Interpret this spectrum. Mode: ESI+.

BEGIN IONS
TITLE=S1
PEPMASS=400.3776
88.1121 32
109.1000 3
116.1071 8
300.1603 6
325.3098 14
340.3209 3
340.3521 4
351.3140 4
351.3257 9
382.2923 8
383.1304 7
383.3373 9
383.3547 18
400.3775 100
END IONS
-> Best ion formula, uncertain: C24H50NO3+. Class: Fatty Acyls. Estimated probability 0.84. RT = 255 s.
Peak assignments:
  88.1121 C5H14N+
  109.1000 C8H13+
  116.1071 C6H14NO+
  325.3098 C21H41O2+ (C3H9NO lost)
  340.3209 C21H42NO2+ (C3H8O lost)
  351.3257 C23H43O2+ (CH7NO lost)
  400.3775 precursor
Chance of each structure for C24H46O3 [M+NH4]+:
  Lauric anhydride, CCCCCCCCCCCC(=O)OC(=O)CCCCCCCCCCC (0.07)
  14-oxotetracosanoic acid, CCCCCCCCCCC(=O)CCCCCCCCCCCCC(=O)O (0.04)
  18-oxotetracosanoic acid, CCCCCCC(=O)CCCCCCCCCCCCCCCCC(=O)O (0.04)
  17-oxotetracosanoic acid, CCCCCCCC(=O)CCCCCCCCCCCCCCCC(=O)O (0.04)
  not listed (0.81)

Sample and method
Method: QTOF positive mode
Run type: pooled QC
Title: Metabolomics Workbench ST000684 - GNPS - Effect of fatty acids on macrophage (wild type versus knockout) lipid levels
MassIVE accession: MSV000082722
